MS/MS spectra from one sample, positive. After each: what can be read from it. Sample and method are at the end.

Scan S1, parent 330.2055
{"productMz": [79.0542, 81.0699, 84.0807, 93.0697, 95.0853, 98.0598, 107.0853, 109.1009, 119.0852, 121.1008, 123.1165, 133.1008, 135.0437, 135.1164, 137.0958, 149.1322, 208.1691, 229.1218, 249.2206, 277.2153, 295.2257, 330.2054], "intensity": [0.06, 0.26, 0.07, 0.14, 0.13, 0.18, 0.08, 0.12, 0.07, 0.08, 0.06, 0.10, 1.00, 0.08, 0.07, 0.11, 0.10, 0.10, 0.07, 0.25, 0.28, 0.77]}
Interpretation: Ion formula probably C20H28NO3+. Confidence 0.78. RT = 301 s.
Assigned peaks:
m/z 330.2054 C20H28NO3+ (precursor)
m/z 229.1218 C15H17O2+ (loss of C5H11NO)
m/z 208.1691 C13H22NO+ (loss of C7H6O2)
m/z 149.1322 C11H17+ (loss of C9H11NO3)
m/z 137.0958 C9H13O+ (loss of C11H15NO2)
m/z 135.1164 C10H15+ (loss of C10H13NO3)
m/z 135.0437 C8H7O2+ (loss of C12H21NO)
m/z 133.1008 C10H13+ (loss of C10H15NO3)
m/z 119.0852 C9H11+
m/z 109.1009 C8H13+
m/z 107.0853 C8H11+
m/z 98.0598 C5H8NO+
m/z 95.0853 C7H11+
m/z 93.0697 C7H9+
m/z 84.0807 C5H10N+
m/z 81.0699 C6H9+
m/z 79.0542 C6H7+

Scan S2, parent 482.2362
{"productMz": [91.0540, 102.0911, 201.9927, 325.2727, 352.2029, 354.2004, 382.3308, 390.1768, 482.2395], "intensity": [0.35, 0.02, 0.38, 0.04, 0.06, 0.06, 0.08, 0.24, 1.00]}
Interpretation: Small ions: 102.0911 C5H12NO+, 91.0540 C7H7+. Often a marker: 91.0540 (benzyl or tropylium); isomers are possible. RT = 301 s

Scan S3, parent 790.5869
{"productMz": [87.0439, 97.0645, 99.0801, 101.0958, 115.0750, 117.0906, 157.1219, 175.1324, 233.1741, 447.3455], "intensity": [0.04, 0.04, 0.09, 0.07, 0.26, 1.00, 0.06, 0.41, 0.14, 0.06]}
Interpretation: [M+NH4]+ of C39H80O14, probably CC(O)COC(C)COC(C)COC(C)COC(C)COC(C)COC(C)COC(C)COC(C)COC(C)COC(C)COC(C)COC(C)CO. Likely class: Organooxygen compounds. Confidence 0.76. RT = 304 s.
Structure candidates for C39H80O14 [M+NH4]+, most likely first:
CC(O)COC(C)COC(C)COC(C)COC(C)COC(C)COC(C)COC(C)COC(C)COC(C)COC(C)COC(C)COC(C)CO: 0.76
none of these: 0.24
Assigned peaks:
m/z 233.1741 C12H25O4+
m/z 175.1324 C9H19O3+
m/z 157.1219 C9H17O2+
m/z 117.0906 C6H13O2+
m/z 115.0750 C6H11O2+
m/z 101.0958 C6H13O+
m/z 99.0801 C6H11O+
m/z 97.0645 C6H9O+
m/z 87.0439 C4H7O2+

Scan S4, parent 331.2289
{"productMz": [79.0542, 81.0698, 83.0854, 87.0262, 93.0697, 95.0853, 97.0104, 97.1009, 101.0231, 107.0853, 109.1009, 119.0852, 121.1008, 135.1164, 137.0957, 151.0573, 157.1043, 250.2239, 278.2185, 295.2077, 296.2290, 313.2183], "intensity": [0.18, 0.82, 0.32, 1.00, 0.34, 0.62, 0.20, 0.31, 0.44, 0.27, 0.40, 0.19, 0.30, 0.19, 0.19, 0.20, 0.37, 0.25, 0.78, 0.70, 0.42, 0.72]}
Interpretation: Neutral losses: H2O to 313.2183, 2 H2O to 295.2077. Small ions: 119.0852 C9H11+, 109.1009 C8H13+, 107.0853 C8H11+, 101.0231 C4H5O3+, 97.1009 C7H13+, 95.0853 C7H11+, 93.0697 C7H9+, 83.0854 C6H11+, 81.0698 C6H9+, 79.0542 C6H7+. RT = 306 s

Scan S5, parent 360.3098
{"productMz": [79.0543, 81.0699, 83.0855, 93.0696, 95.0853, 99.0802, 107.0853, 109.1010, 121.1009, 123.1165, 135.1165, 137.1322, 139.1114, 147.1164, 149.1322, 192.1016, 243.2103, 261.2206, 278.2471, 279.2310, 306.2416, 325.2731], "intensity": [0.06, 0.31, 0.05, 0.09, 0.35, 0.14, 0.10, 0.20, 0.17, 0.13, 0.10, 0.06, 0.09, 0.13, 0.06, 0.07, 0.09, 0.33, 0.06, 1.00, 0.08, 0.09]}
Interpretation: C20H42NO4+; most likely C20H38O4 as [M+NH4]+. No structure assigned. Confidence 0.86. RT = 309 s.
Assigned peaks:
m/z 325.2731 C20H37O3+ (loss of H2O + NH3)
m/z 279.2310 C18H31O2+ (loss of C2H11NO2)
m/z 278.2471 C18H32NO+ (loss of C2H10O3)
m/z 261.2206 C18H29O+ (loss of C2H13NO3)
m/z 243.2103 C18H27+ (loss of C2H15NO4)
m/z 149.1322 C11H17+
m/z 147.1164 C11H15+
m/z 139.1114 C9H15O+
m/z 137.1322 C10H17+
m/z 135.1165 C10H15+
m/z 109.1010 C8H13+
m/z 107.0853 C8H11+
m/z 99.0802 C6H11O+
m/z 95.0853 C7H11+
m/z 93.0696 C7H9+
m/z 83.0855 C6H11+
m/z 81.0699 C6H9+
m/z 79.0543 C6H7+

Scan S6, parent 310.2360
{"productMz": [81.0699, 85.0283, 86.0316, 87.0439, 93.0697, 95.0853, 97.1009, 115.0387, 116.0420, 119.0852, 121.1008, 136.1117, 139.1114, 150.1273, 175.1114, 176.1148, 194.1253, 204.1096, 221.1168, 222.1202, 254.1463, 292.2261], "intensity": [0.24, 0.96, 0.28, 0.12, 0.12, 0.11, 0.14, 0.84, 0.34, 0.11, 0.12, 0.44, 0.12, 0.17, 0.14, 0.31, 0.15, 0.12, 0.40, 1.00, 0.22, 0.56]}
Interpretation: Ion formula probably C18H32NO3+. The call may need more than this one scan. Confidence 0.61. RT = 309 s.
Assigned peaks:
m/z 292.2261 C18H30NO2+ (loss of H2O)
m/z 150.1273 C10H16N+ (loss of C8H16O3)
m/z 139.1114 C9H15O+ (loss of C9H17NO2)
m/z 136.1117 C9H14N+ (loss of C9H18O3)
m/z 119.0852 C9H11+ (loss of C9H21NO3)
m/z 115.0387 C5H7O3+ (loss of C13H25N)
m/z 97.1009 C7H13+
m/z 95.0853 C7H11+
m/z 93.0697 C7H9+
m/z 87.0439 C4H7O2+
m/z 85.0283 C4H5O2+
m/z 81.0699 C6H9+

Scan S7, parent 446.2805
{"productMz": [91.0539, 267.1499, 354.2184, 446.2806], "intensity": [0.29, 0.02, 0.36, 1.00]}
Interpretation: Tentatively Strepthonium A, CC(C)(C)CC(C)(C)c1ccc(OCCOCC[N+](C)(C)Cc2ccccc2)c(Cl)c1 (C27H41ClNO2, [M]+). Likely class: Benzene and substituted derivatives. Confidence 0.65. RT = 314 s.
Structure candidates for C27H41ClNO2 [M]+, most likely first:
Strepthonium A, CC(C)(C)CC(C)(C)c1ccc(OCCOCC[N+](C)(C)Cc2ccccc2)c(Cl)c1: 0.65
none of these: 0.35
Assigned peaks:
m/z 446.2806 C27H41ClNO2+ (precursor)
m/z 354.2184 C20H33ClNO2+ (loss of C7H8)
m/z 267.1499 C16H24ClO+ (loss of C11H17NO)
m/z 91.0539 C7H7+

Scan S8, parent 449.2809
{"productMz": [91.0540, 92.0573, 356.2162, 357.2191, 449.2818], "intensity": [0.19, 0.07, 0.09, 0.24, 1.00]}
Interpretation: Small ions: 91.0540 C7H7+. Often a marker: 91.0540 (benzyl or tropylium); isomers are possible. Formula candidates: C25H41N2O3S+, score 0.10. RT = 315 s

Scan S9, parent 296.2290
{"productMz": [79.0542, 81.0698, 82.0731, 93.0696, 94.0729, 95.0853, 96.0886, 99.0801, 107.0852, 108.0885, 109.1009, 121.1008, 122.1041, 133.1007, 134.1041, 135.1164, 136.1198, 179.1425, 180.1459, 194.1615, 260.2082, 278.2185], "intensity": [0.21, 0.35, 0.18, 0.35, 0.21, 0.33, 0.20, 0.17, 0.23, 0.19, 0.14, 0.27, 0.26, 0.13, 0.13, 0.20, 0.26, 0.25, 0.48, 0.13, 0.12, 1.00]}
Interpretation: The ion is C18H31O3+. What was isolated is the M+1 isotope of that ion. RT = 315 s

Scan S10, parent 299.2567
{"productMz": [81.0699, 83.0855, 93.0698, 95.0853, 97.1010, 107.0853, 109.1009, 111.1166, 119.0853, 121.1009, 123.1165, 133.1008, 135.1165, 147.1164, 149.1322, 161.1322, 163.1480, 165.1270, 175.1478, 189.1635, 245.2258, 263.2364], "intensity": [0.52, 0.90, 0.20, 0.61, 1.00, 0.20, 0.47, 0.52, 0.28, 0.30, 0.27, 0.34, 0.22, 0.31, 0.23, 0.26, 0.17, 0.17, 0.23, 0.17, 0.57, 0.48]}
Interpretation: C18H35O3+; most likely C18H34O3 as [M+H]+. No structure assigned. Confidence 0.80. RT = 316 s.
Structure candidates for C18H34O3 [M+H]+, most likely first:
FA 18:1+1O, CCCCCCCCC1OC1CCCCCCCC(=O)O: 0.31
10-Oxooctadecanoic acid, CCCCCCCCC(=O)CCCCCCCCC(=O)O: 0.05
12-Oxooctadecanoic acid, CCCCCCC(=O)CCCCCCCCCCC(=O)O: 0.04
none of these: 0.60
Assigned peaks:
m/z 263.2364 C18H31O+ (loss of 2 H2O)
m/z 245.2258 C18H29+ (loss of 3 H2O)
m/z 163.1480 C12H19+ (loss of C6H16O3)
m/z 161.1322 C12H17+ (loss of C6H18O3)
m/z 149.1322 C11H17+ (loss of C7H18O3)
m/z 147.1164 C11H15+ (loss of C7H20O3)
m/z 135.1165 C10H15+ (loss of C8H20O3)
m/z 133.1008 C10H13+ (loss of C8H22O3)
m/z 119.0853 C9H11+ (loss of C9H24O3)
m/z 111.1166 C8H15+ (loss of C10H20O3)
m/z 109.1009 C8H13+ (loss of C10H22O3)
m/z 107.0853 C8H11+ (loss of C10H24O3)
m/z 97.1010 C7H13+
m/z 95.0853 C7H11+
m/z 93.0698 C7H9+
m/z 83.0855 C6H11+
m/z 81.0699 C6H9+

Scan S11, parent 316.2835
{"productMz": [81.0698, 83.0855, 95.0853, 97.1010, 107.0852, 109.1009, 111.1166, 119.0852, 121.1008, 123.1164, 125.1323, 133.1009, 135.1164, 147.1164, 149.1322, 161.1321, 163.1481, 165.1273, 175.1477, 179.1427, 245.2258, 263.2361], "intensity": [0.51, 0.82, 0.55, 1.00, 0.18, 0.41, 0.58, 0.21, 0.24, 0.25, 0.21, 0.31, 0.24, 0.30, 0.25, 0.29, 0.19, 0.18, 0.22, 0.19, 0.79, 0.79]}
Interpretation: Tentatively FA 18:1+1O, CCCCCCCCC1OC1CCCCCCCC(=O)O (C18H34O3, [M+NH4]+). Confidence 0.50. RT = 317 s.
Structure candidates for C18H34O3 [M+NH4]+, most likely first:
FA 18:1+1O, CCCCCCCCC1OC1CCCCCCCC(=O)O: 0.50
none of these: 0.50
Assigned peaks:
m/z 263.2361 C18H31O+ (loss of 2 H2O + NH3)
m/z 245.2258 C18H29+ (loss of H9NO3)
m/z 165.1273 C11H17O+ (loss of C7H21NO2)
m/z 163.1481 C12H19+ (loss of C6H19NO3)
m/z 161.1321 C12H17+ (loss of C6H21NO3)
m/z 149.1322 C11H17+ (loss of C7H21NO3)
m/z 147.1164 C11H15+ (loss of C7H23NO3)
m/z 135.1164 C10H15+ (loss of C8H23NO3)
m/z 133.1009 C10H13+ (loss of C8H25NO3)
m/z 125.1323 C9H17+ (loss of C9H21NO3)
m/z 119.0852 C9H11+ (loss of C9H27NO3)
m/z 111.1166 C8H15+
m/z 109.1009 C8H13+
m/z 107.0852 C8H11+
m/z 97.1010 C7H13+
m/z 95.0853 C7H11+
m/z 83.0855 C6H11+
m/z 81.0698 C6H9+

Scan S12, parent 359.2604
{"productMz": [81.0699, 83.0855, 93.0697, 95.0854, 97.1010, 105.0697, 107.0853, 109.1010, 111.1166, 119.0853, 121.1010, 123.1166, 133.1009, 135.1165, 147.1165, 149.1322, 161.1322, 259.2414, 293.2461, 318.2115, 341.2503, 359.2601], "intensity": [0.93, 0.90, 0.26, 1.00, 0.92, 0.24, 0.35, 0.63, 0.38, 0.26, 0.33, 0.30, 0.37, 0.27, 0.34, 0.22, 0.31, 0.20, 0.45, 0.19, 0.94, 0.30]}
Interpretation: Neutral losses: H2O to 341.2503. Formula candidates: C20H39O3S+, score 0.78. Under C20H39O3S+: assigned ions: 341.2503 C20H37O2S+, 293.2461 C19H33O2+, 259.2414 C19H31+, 161.1322 C12H17+, 149.1322 C11H17+, 147.1165 C11H15+, 135.1165 C10H15+, 133.1009 C10H13+, 119.0853 C9H11+, 111.1166 C8H15+, 109.1010 C8H13+, 107.0853 C8H11+, 105.0697 C8H9+, 97.1010 C7H13+, 95.0854 C7H11+, 93.0697 C7H9+, 83.0855 C6H11+, 81.0699 C6H9+. RT = 320 s

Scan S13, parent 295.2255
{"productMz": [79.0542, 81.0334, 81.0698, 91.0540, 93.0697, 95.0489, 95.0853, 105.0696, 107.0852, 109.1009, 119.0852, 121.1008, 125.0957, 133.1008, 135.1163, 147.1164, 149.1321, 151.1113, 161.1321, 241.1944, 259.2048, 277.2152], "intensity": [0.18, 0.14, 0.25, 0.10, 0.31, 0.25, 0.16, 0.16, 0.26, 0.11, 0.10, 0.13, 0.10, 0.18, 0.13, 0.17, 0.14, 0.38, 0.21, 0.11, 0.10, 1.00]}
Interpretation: A weak lead: FA 18:3;O, C18H30O3, [M+H]+. Confidence 0.55. RT = 324 s.
Assigned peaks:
m/z 277.2152 C18H29O2+ (loss of H2O)
m/z 259.2048 C18H27O+ (loss of 2 H2O)
m/z 241.1944 C18H25+ (loss of 3 H2O)
m/z 161.1321 C12H17+ (loss of C6H14O3)
m/z 151.1113 C10H15O+ (loss of C8H16O2)
m/z 149.1321 C11H17+ (loss of C7H14O3)
m/z 147.1164 C11H15+ (loss of C7H16O3)
m/z 135.1163 C10H15+ (loss of C8H16O3)
m/z 133.1008 C10H13+ (loss of C8H18O3)
m/z 125.0957 C8H13O+ (loss of C10H18O2)
m/z 119.0852 C9H11+ (loss of C9H20O3)
m/z 109.1009 C8H13+ (loss of C10H18O3)
m/z 107.0852 C8H11+ (loss of C10H20O3)
m/z 105.0696 C8H9+ (loss of C10H22O3)
m/z 95.0853 C7H11+
m/z 95.0489 C6H7O+
m/z 93.0697 C7H9+
m/z 91.0540 C7H7+
m/z 81.0698 C6H9+
m/z 81.0334 C5H5O+
m/z 79.0542 C6H7+

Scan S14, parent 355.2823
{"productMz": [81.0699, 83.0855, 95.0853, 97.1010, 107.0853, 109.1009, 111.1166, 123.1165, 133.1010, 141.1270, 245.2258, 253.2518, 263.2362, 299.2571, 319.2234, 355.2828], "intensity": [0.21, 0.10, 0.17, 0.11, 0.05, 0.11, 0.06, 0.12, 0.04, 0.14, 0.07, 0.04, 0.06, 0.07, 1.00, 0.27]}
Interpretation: The ion is C21H39O4+. RT = 327 s

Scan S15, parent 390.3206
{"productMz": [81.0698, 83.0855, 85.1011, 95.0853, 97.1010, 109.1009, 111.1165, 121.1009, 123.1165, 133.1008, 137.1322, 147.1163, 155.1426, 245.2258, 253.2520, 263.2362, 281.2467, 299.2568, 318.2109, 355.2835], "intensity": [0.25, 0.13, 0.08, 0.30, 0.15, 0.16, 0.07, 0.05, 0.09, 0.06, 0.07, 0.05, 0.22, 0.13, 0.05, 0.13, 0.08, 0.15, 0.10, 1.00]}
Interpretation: Likely the lipid MG 18:1;O (C21H40O5, [M+NH4]+). Confidence 0.74. RT = 329 s.
Assigned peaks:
m/z 355.2835 C21H39O4+ (loss of H2O + NH3)
m/z 299.2568 C18H35O3+ (loss of C3H9NO2)
m/z 281.2467 C18H33O2+ (loss of C3H11NO3)
m/z 263.2362 C18H31O+ (loss of C3H13NO4)
m/z 253.2520 C17H33O+ (loss of C4H11NO4)
m/z 245.2258 C18H29+ (loss of C3H15NO5)
m/z 155.1426 C10H19O+
m/z 147.1163 C11H15+
m/z 137.1322 C10H17+
m/z 133.1008 C10H13+
m/z 111.1165 C8H15+
m/z 109.1009 C8H13+
m/z 97.1010 C7H13+
m/z 95.0853 C7H11+
m/z 85.1011 C6H13+
m/z 83.0855 C6H11+
m/z 81.0698 C6H9+

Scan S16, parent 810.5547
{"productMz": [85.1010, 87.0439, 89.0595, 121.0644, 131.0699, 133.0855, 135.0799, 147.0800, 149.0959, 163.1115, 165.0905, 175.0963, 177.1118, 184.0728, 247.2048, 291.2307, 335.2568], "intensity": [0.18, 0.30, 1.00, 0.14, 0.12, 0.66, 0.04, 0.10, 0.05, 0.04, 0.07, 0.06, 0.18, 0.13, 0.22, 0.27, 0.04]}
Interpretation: [M+NH4]+ of C41H76O14; a weak lead is CCCCCCCCCc1ccc(OCCOCCOCCOCCOCCOCCOCCOCCOCCOCCOCCOCCOCCO)cc1 or something close to it. Likely class: Phenol ethers. Confidence 0.52. RT = 331 s.
Structure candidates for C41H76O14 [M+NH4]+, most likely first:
CCCCCCCCCc1ccc(OCCOCCOCCOCCOCCOCCOCCOCCOCCOCCOCCOCCOCCO)cc1: 0.23
CCCCCCC(C)(C)c1ccc(OCCOCCOCCOCCOCCOCCOCCOCCOCCOCCOCCOCCOCCO)cc1: 0.05
CCC(C)CCC(CC)c1ccc(OCCOCCOCCOCCOCCOCCOCCOCCOCCOCCOCCOCCOCCO)cc1: 0.05
CCCCCC(C)(CC)c1ccc(OCCOCCOCCOCCOCCOCCOCCOCCOCCOCCOCCOCCOCCO)cc1: 0.03
none of these: 0.64
Assigned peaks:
m/z 335.2568 C21H35O3+
m/z 291.2307 C19H31O2+
m/z 247.2048 C17H27O+
m/z 184.0728 C9H12O4+•
m/z 177.1118 C8H17O4+
m/z 175.0963 C8H15O4+
m/z 165.0905 C10H13O2+
m/z 163.1115 C11H15O+
m/z 149.0959 C10H13O+
m/z 147.0800 C10H11O+
m/z 135.0799 C9H11O+
m/z 133.0855 C6H13O3+
m/z 131.0699 C6H11O3+
m/z 121.0644 C8H9O+
m/z 89.0595 C4H9O2+
m/z 87.0439 C4H7O2+
m/z 85.1010 C6H13+

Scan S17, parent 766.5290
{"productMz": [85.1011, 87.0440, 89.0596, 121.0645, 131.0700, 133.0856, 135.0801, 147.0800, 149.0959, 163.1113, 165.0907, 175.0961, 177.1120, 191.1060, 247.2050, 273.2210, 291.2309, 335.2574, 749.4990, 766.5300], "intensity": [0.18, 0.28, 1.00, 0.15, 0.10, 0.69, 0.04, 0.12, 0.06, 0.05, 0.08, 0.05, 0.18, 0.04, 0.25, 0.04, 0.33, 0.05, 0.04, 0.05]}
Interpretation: [M+NH4]+ of C39H72O13; a weak lead is CCCCCCCCCc1ccc(OCCOCCOCCOCCOCCOCCOCCOCCOCCOCCOCCOCCO)cc1 or something close to it. Confidence 0.52. RT = 332 s.
Structure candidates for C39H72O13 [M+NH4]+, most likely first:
CCCCCCCCCc1ccc(OCCOCCOCCOCCOCCOCCOCCOCCOCCOCCOCCOCCO)cc1: 0.33
CCCCCCC(C)(C)c1ccc(OCCOCCOCCOCCOCCOCCOCCOCCOCCOCCOCCOCCO)cc1: 0.04
none of these: 0.63
Assigned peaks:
m/z 766.5300 C39H76NO13+ (precursor)
m/z 335.2574 C21H35O3+
m/z 291.2309 C19H31O2+
m/z 273.2210 C19H29O+
m/z 247.2050 C17H27O+
m/z 191.1060 C12H15O2+
m/z 177.1120 C8H17O4+
m/z 175.0961 C8H15O4+
m/z 165.0907 C10H13O2+
m/z 163.1113 C11H15O+
m/z 149.0959 C10H13O+
m/z 147.0800 C10H11O+
m/z 135.0801 C9H11O+
m/z 133.0856 C6H13O3+
m/z 131.0700 C6H11O3+
m/z 121.0645 C8H9O+
m/z 89.0596 C4H9O2+
m/z 87.0440 C4H7O2+
m/z 85.1011 C6H13+

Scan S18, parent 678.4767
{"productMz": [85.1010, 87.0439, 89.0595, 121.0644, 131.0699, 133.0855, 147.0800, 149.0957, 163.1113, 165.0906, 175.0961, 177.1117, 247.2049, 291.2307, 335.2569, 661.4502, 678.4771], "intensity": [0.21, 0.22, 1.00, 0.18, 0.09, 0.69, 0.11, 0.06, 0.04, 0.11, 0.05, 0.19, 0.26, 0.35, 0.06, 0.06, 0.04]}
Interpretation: [M+NH4]+ of C35H64O11; a weak lead is CCCCCCCCCc1ccc(OCCOCCOCCOCCOCCOCCOCCOCCOCCOCCO)cc1 or something close to it. Likely class: Phenol ethers. Confidence 0.52. RT = 333 s.
Structure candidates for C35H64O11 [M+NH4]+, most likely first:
CCCCCCCCCc1ccc(OCCOCCOCCOCCOCCOCCOCCOCCOCCOCCO)cc1: 0.18
CCCCCCC(C)(C)c1ccc(OCCOCCOCCOCCOCCOCCOCCOCCOCCOCCO)cc1: 0.14
CC(C)CC(C)CC(C)c1ccc(OCCOCCOCCOCCOCCOCCOCCOCCOCCOCCO)cc1: 0.06
none of these: 0.62
Assigned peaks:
m/z 678.4771 C35H68NO11+ (precursor)
m/z 661.4502 C35H65O11+ (loss of NH3)
m/z 335.2569 C21H35O3+
m/z 291.2307 C19H31O2+
m/z 247.2049 C17H27O+
m/z 177.1117 C8H17O4+
m/z 175.0961 C8H15O4+
m/z 165.0906 C10H13O2+
m/z 163.1113 C11H15O+
m/z 149.0957 C10H13O+
m/z 147.0800 C10H11O+
m/z 133.0855 C6H13O3+
m/z 131.0699 C6H11O3+
m/z 121.0644 C8H9O+
m/z 89.0595 C4H9O2+
m/z 87.0439 C4H7O2+
m/z 85.1010 C6H13+

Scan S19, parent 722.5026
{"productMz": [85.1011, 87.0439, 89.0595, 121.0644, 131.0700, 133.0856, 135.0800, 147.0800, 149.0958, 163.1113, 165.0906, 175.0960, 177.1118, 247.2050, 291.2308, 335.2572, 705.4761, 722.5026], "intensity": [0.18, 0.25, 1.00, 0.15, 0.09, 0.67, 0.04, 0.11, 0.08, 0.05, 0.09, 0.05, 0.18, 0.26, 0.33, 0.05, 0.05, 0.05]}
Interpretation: [M+NH4]+ of C37H68O12; a weak lead is CCCCCCCCCc1ccc(OCCOCCOCCOCCOCCOCCOCCOCCOCCOCCOCCO)cc1 or something close to it. Likely class: Phenol ethers. Confidence 0.52. RT = 333 s.
Structure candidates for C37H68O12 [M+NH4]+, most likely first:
CCCCCCCCCc1ccc(OCCOCCOCCOCCOCCOCCOCCOCCOCCOCCOCCO)cc1: 0.34
CCCCCCC(C)(C)c1ccc(OCCOCCOCCOCCOCCOCCOCCOCCOCCOCCOCCO)cc1: 0.09
CCC(C)CCC(CC)c1ccc(OCCOCCOCCOCCOCCOCCOCCOCCOCCOCCOCCO)cc1: 0.04
none of these: 0.53
Assigned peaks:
m/z 722.5026 C37H72NO12+ (precursor)
m/z 705.4761 C37H69O12+ (loss of NH3)
m/z 335.2572 C21H35O3+
m/z 291.2308 C19H31O2+
m/z 247.2050 C17H27O+
m/z 177.1118 C8H17O4+
m/z 175.0960 C8H15O4+
m/z 165.0906 C10H13O2+
m/z 163.1113 C11H15O+
m/z 149.0958 C10H13O+
m/z 147.0800 C10H11O+
m/z 135.0800 C9H11O+
m/z 133.0856 C6H13O3+
m/z 131.0700 C6H11O3+
m/z 121.0644 C8H9O+
m/z 89.0595 C4H9O2+
m/z 87.0439 C4H7O2+
m/z 85.1011 C6H13+

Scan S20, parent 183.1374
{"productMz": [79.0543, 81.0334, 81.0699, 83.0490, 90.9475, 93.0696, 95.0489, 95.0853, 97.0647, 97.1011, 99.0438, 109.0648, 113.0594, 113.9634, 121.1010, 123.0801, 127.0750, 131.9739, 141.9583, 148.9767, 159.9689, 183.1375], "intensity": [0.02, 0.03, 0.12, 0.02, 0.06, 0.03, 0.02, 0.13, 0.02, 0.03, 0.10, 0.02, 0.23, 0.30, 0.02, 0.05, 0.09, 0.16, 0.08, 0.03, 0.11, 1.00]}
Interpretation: C11H19O2+; most likely C11H18O2 as [M+H]+. No structure assigned. Confidence 0.89. RT = 334 s.
Assigned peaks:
m/z 183.1375 C11H19O2+ (precursor)
m/z 127.0750 C7H11O2+ (loss of C4H8)
m/z 123.0801 C8H11O+ (loss of C3H8O)
m/z 113.0594 C6H9O2+ (loss of C5H10)
m/z 109.0648 C7H9O+ (loss of C4H10O)
m/z 99.0438 C5H7O2+ (loss of C6H12)
m/z 97.1011 C7H13+ (loss of C4H6O2)
m/z 97.0647 C6H9O+ (loss of C5H10O)
m/z 95.0853 C7H11+ (loss of C4H8O2)
m/z 95.0489 C6H7O+ (loss of C5H12O)
m/z 93.0696 C7H9+ (loss of C4H10O2)
m/z 83.0490 C5H7O+ (loss of C6H12O)
m/z 81.0699 C6H9+ (loss of C5H10O2)
m/z 81.0334 C5H5O+ (loss of C6H14O)
m/z 79.0543 C6H7+ (loss of C5H12O2)

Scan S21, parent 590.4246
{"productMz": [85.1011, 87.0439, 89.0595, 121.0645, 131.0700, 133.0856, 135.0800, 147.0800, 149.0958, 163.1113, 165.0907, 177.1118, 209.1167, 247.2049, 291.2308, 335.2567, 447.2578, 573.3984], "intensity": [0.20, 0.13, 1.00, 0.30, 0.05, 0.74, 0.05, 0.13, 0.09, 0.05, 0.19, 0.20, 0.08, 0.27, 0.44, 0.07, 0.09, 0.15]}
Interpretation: [M+NH4]+ of C31H56O9; a weak lead is CCCCCCCCCc1ccc(OCCOCCOCCOCCOCCOCCOCCOCCO)cc1 or something close to it. Likely class: Phenol ethers. Confidence 0.52. RT = 336 s.
Structure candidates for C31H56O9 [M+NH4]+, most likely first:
CCCCCCCCCc1ccc(OCCOCCOCCOCCOCCOCCOCCOCCO)cc1: 0.30
CCCCCCC(C)(C)c1ccc(OCCOCCOCCOCCOCCOCCOCCOCCO)cc1: 0.20
none of these: 0.50
Assigned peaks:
m/z 573.3984 C31H57O9+ (loss of NH3)
m/z 447.2578 C22H39O9+ (loss of C9H21N)
m/z 291.2308 C19H31O2+
m/z 247.2049 C17H27O+
m/z 209.1167 C12H17O3+
m/z 165.0907 C10H13O2+
m/z 163.1113 C11H15O+
m/z 149.0958 C10H13O+
m/z 147.0800 C10H11O+
m/z 135.0800 C9H11O+
m/z 131.0700 C6H11O3+
m/z 121.0645 C8H9O+
m/z 87.0439 C4H7O2+
m/z 85.1011 C6H13+

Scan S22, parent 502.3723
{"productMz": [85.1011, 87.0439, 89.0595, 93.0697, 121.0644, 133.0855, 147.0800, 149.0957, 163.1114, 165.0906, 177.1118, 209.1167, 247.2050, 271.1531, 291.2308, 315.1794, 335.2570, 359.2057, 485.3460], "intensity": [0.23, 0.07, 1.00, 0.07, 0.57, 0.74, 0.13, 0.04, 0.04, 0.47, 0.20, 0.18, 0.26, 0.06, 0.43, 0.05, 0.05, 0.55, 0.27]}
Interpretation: [M+NH4]+ of C27H48O7; a weak lead is CCCCCCCCCc1ccc(OCCOCCOCCOCCOCCOCCO)cc1 or something close to it. Likely class: Benzene and substituted derivatives. Confidence 0.51. RT = 338 s.
Structure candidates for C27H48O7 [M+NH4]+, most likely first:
CCCCCCC(C)(C)c1ccc(OCCOCCOCCOCCOCCOCCO)cc1: 0.21
CCCCCCCCCc1ccc(OCCOCCOCCOCCOCCOCCO)cc1: 0.14
none of these: 0.65
Assigned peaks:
m/z 485.3460 C27H49O7+ (loss of NH3)
m/z 359.2057 C18H31O7+ (loss of C9H21N)
m/z 315.1794 C16H27O6+ (loss of C11H25NO)
m/z 271.1531 C14H23O5+
m/z 247.2050 C17H27O+
m/z 209.1167 C12H17O3+
m/z 165.0906 C10H13O2+
m/z 163.1114 C11H15O+
m/z 149.0957 C10H13O+
m/z 147.0800 C10H11O+
m/z 121.0644 C8H9O+
m/z 93.0697 C7H9+
m/z 87.0439 C4H7O2+
m/z 85.1011 C6H13+

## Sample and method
Source: Homo sapiens
MS platform: Q Exactive
Study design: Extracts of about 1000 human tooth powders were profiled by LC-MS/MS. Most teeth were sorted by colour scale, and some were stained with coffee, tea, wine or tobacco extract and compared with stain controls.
Run details: method: C18 reverse phase, ESI positive, Q Exactive; clinical group: no disease reported; extract: methanol-water (1:1); material: tooth powder
Data set: phase2 1000 teeth
